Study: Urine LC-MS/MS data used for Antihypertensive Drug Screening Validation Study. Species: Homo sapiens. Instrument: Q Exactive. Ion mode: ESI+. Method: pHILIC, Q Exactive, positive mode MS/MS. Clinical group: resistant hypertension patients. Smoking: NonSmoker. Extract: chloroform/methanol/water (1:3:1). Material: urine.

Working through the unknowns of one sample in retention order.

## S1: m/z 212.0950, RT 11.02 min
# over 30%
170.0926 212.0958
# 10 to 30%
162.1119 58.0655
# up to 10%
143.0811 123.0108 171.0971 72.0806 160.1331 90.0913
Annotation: Small ions: 90.0913 C4H12NO+, 72.0806 C4H10N+, 58.0655 C3H8N+. Formula: undetermined. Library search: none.

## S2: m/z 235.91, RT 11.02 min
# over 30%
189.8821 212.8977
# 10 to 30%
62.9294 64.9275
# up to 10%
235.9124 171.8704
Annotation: Likely inorganic or metal-containing ion. Estimated probability 0.80.

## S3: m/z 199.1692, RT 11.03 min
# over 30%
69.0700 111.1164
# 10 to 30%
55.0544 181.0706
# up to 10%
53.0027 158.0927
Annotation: Small ions: 111.1164 C8H15+, 69.0700 C5H9+, 55.0544 C4H7+. Formula: undetermined. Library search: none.
